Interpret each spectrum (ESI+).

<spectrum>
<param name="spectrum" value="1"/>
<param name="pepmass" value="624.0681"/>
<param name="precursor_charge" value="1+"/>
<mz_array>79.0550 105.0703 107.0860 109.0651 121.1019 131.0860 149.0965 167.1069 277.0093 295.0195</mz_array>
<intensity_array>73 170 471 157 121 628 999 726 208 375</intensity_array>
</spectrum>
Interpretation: By mass alone: 131.0860 C10H11+, 121.1019 C9H13+, 109.0651 C7H9O+, 107.0860 C8H11+, 105.0703 C8H9+, 79.0550 C6H7+. Elutes at 7.5 min.

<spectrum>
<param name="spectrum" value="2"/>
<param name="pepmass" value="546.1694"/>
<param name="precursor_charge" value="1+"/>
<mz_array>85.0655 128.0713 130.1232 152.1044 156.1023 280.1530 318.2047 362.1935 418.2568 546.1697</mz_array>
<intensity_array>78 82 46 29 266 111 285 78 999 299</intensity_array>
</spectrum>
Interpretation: By mass alone: 128.0713 C6H10NO2+, 85.0655 C5H9O+. Elutes at 7.6 min.

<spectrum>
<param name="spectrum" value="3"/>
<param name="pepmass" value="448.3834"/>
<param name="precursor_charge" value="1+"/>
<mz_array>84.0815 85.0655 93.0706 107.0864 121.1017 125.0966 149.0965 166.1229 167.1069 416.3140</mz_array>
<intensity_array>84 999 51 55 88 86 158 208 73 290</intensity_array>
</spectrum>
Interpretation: By mass alone: 125.0966 C8H13O+, 121.1017 C9H13+, 107.0864 C8H11+, 93.0706 C7H9+, 85.0655 C5H9O+, 84.0815 C5H10N+. Elutes at 8.4 min.

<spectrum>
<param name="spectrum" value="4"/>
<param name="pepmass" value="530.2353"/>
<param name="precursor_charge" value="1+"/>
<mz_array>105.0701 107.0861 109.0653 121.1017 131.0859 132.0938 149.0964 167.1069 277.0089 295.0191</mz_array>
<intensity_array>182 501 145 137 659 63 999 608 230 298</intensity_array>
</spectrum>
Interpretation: Tentative formulas, best first: C23H36N3O11+ (96% of fragment height). By mass alone: 131.0859 C10H11+, 121.1017 C9H13+, 109.0653 C7H9O+, 107.0861 C8H11+, 105.0701 C8H9+. Elutes at 8.8 min.

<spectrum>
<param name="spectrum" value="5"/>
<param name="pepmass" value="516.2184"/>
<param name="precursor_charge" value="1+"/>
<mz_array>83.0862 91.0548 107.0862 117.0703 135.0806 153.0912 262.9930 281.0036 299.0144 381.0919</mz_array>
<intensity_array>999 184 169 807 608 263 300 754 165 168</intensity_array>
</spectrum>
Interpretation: By mass alone: 117.0703 C9H9+, 107.0862 C8H11+, 91.0548 C7H7+, 83.0862 C6H11+. Possible markers: 91.0548 (benzyl or tropylium). Elutes at 8.9 min.

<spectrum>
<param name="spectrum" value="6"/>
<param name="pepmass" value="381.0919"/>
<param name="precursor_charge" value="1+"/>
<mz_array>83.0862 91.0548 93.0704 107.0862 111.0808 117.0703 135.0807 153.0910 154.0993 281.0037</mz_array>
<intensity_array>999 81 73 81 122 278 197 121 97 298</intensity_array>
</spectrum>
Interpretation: Tentative formulas, best first: C16H17N2O9+ (85% of fragment height). By mass alone: 117.0703 C9H9+, 111.0808 C7H11O+, 107.0862 C8H11+, 93.0704 C7H9+, 91.0548 C7H7+, 83.0862 C6H11+. Elutes at 8.9 min.

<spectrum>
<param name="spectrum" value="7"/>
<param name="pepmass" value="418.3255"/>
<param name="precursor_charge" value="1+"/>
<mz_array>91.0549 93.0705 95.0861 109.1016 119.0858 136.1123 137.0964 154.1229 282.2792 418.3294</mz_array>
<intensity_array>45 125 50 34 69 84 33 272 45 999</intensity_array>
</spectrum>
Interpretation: By mass alone: 136.1123 C9H14N+, 119.0858 C9H11+, 109.1016 C8H13+, 95.0861 C7H11+, 93.0705 C7H9+, 91.0549 C7H7+. Possible markers: 91.0549 (benzyl or tropylium). Elutes at 9.0 min.

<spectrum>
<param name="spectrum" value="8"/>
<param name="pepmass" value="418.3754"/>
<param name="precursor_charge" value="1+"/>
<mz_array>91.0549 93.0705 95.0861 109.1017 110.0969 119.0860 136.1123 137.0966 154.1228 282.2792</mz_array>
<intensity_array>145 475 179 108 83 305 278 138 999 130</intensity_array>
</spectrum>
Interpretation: By mass alone: 137.0966 C9H13O+, 136.1123 C9H14N+, 119.0860 C9H11+, 110.0969 C7H12N+, 109.1017 C8H13+, 95.0861 C7H11+, 93.0705 C7H9+, 91.0549 C7H7+. Elutes at 9.0 min.

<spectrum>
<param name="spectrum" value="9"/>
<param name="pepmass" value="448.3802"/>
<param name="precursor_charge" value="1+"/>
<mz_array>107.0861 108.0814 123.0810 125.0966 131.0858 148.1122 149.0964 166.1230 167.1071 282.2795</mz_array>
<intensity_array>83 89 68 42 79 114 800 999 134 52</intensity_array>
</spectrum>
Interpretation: Tentative composition C28H50NO3+. A better scan would help confirm this. (p = 0.80). Elutes at 9.4 min.

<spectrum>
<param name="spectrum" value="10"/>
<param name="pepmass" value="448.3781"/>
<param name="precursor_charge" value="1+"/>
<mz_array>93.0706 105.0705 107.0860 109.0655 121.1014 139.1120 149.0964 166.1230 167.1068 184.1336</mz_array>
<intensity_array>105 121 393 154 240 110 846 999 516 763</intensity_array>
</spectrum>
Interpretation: Tentative composition C28H50NO3+. (p = 0.82). Elutes at 10.1 min.

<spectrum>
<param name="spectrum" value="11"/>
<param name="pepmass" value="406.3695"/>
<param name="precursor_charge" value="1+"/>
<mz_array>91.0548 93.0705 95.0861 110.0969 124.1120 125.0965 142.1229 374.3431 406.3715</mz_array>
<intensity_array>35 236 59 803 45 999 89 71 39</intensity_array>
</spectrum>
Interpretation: C26H48NO2+; most likely C26H47NO2 as [M+H]+. No structure assigned. (p = 0.86). Elutes at 10.2 min.

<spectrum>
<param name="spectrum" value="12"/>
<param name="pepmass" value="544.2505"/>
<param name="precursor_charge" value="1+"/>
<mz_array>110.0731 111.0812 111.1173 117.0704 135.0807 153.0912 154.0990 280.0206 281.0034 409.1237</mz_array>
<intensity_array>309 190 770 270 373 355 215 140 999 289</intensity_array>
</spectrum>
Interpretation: Tentative formulas, best first: C24H38N3O11+ (91% of fragment height). By mass alone: 117.0704 C9H9+, 111.1173 C8H15+, 111.0812 C7H11O+. Elutes at 10.4 min.

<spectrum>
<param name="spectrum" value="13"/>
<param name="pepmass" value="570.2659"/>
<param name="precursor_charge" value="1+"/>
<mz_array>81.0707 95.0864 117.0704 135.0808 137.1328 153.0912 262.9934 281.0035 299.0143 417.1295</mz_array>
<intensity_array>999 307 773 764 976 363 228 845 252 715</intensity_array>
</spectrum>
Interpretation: Tentative formulas, best first: C26H40N3O11+ (92% of fragment height). By mass alone: 137.1328 C10H17+, 135.0808 C9H11O+, 117.0704 C9H9+, 95.0864 C7H11+, 81.0707 C6H9+. Elutes at 10.5 min.

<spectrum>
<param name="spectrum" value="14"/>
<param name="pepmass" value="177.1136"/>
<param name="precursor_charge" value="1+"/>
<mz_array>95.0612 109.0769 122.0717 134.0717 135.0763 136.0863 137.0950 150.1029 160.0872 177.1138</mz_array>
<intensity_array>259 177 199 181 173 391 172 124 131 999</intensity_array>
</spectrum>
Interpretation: Main product ions: 160.0872 C9H10N3+, 150.1029 C8H12N3+, 134.0717 C7H8N3+, 122.0717 C6H8N3+, 109.0769 C6H9N2+, 95.0612 C5H7N2+. Composition C9H13N4+; not identified further. (p = 1.00). Elutes at 11.6 min.

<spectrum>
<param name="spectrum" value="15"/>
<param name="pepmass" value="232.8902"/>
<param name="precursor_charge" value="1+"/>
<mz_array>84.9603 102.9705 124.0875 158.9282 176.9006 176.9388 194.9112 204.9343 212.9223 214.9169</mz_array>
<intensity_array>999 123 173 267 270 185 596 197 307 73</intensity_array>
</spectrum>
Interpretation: Likely inorganic or metal-containing ion. (p = 0.80). Elutes at 14.1 min.

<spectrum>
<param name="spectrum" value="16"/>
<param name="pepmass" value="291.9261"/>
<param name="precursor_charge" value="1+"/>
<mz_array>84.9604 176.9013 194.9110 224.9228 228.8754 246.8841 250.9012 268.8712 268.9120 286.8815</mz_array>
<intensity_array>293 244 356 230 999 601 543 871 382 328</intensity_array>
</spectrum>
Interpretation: Likely inorganic or metal-containing ion. (p = 0.80). Elutes at 14.2 min.

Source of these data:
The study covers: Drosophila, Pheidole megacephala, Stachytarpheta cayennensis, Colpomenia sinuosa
Acquired on: Q Exactive
Material: seawater dissolved organic matter
Extract: methanol (100%)
Method: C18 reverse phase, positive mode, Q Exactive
Latitude and longitude as deposited: 21.64 N, 158.07 W
Project: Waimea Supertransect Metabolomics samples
